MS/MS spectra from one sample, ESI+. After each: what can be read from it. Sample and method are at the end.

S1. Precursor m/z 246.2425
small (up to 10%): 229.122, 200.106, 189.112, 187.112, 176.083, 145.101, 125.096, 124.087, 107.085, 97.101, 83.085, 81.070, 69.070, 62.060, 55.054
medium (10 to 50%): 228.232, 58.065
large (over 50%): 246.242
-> Ion C14H32NO2+, likely [M+H]+ of C14H31NO2; structure open. tR 3.9 min.
Annotated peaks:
- m/z 55.054 C4H7+
- m/z 58.065 C3H8N+
- m/z 62.060 C2H8NO+
- m/z 69.070 C5H9+
- m/z 81.070 C6H9+
- m/z 83.085 C6H11+
- m/z 97.101 C7H13+
- m/z 107.085 C8H11+
- m/z 125.096 C8H13O+
- m/z 228.232 C14H30NO+ loss of H2O
- m/z 246.242 C14H32NO2+ (precursor)

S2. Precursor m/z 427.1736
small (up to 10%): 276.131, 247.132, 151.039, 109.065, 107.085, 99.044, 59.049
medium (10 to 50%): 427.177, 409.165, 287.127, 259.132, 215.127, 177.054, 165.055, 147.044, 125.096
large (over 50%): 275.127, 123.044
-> Ion C24H27O7+, likely [M+H]+ of C24H26O7; structure open. tR 4.1 min.
Annotated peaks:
- m/z 59.049 C3H7O+
- m/z 99.044 C5H7O2+
- m/z 107.085 C8H11+
- m/z 109.065 C7H9O+
- m/z 123.044 C7H7O2+
- m/z 125.096 C8H13O+
- m/z 147.044 C9H7O2+
- m/z 151.039 C8H7O3+
- m/z 165.055 C9H9O3+
- m/z 177.054 C10H9O3+
- m/z 215.127 C11H19O4+
- m/z 247.132 C15H19O3+
- m/z 259.132 C16H19O3+
- m/z 275.127 C16H19O4+
- m/z 287.127 C17H19O4+
- m/z 409.165 C24H25O6+ loss of H2O
- m/z 427.177 C24H27O7+ (precursor)

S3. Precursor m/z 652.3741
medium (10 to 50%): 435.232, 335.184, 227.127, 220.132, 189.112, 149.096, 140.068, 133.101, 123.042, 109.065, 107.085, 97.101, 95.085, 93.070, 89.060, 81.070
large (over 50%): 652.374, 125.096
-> Small ions: 149.096 C10H13O+, 133.101 C10H13+, 125.096 C8H13O+, 109.065 C7H9O+, 107.085 C8H11+, 97.101 C7H13+, 95.085 C7H11+, 93.070 C7H9+, 89.060 C4H9O2+, 81.070 C6H9+. Commonly read as 89.060 (polyethylene glycol unit), though other structures fit. tR 5.1 min.

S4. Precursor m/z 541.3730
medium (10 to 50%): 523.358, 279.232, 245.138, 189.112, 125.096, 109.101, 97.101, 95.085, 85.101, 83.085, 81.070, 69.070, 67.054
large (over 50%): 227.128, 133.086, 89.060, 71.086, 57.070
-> Best ion formula, uncertain: C30H53O8+. Another ion of the same compound would help confirm this. tR 7.5 min.
Annotated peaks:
- m/z 57.070 C4H9+
- m/z 67.054 C5H7+
- m/z 69.070 C5H9+
- m/z 71.086 C5H11+
- m/z 81.070 C6H9+
- m/z 83.085 C6H11+
- m/z 85.101 C6H13+
- m/z 95.085 C7H11+
- m/z 97.101 C7H13+
- m/z 109.101 C8H13+
- m/z 125.096 C8H13O+
- m/z 189.112 C9H17O4+
- m/z 227.128 C12H19O4+
- m/z 245.138 C12H21O5+
- m/z 279.232 C18H31O2+

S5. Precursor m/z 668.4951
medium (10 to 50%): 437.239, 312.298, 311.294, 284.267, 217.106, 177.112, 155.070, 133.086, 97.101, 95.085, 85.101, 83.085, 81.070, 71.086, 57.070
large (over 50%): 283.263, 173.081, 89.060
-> Best ion formula, uncertain: C34H70NO11+. The call may need more than this one scan. tR 8.3 min.
Annotated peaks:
- m/z 57.070 C4H9+
- m/z 71.086 C5H11+
- m/z 81.070 C6H9+
- m/z 83.085 C6H11+
- m/z 85.101 C6H13+
- m/z 89.060 C4H9O2+
- m/z 95.085 C7H11+
- m/z 97.101 C7H13+
- m/z 133.086 C6H13O3+
- m/z 155.070 C8H11O3+
- m/z 173.081 C8H13O4+
- m/z 177.112 C8H17O4+
- m/z 217.106 C10H17O5+
- m/z 283.263 C18H35O2+
- m/z 311.294 C20H39O2+

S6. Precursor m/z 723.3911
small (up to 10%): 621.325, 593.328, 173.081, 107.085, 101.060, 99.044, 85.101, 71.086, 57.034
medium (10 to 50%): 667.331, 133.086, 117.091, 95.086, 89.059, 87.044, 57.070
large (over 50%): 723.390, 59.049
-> Precursor loses C4H8 to 667.331. Small ions: 173.081 C8H13O4+, 133.086 C6H13O3+, 117.091 C6H13O2+, 107.085 C8H11+, 101.060 C5H9O2+, 99.044 C5H7O2+, 95.086 C7H11+, 89.059 C4H9O2+, 87.044 C4H7O2+, 85.101 C6H13+, 71.086 C5H11+, 59.049 C3H7O+, 57.070 C4H9+, 57.034 C3H5O+. Commonly read as 133.086 (polyethylene glycol unit), 89.059 (polyethylene glycol unit), though other structures fit. Tentative formulas, best first: C36H60NaO13+ 0.16. tR 9.4 min.

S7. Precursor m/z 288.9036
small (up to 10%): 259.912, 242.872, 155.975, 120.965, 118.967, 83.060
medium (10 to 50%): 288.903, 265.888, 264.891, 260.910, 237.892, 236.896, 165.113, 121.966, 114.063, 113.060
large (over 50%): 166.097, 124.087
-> Precursor loses CO to 260.910. Small ions: 83.060 C4H7N2+. tR 12.1 min.

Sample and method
Source given for the study: built environment
Instrument: Q Exactive
Method: C18 positive ESI Q Exactive Plus
Setting: research building
Extract: 50% ethanol
Material: both metal part and wood surrounding (darkish area) surface swab
Surface location: MensRestroom_DoorHandle
Title: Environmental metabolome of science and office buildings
Keywords: built environment
Accession: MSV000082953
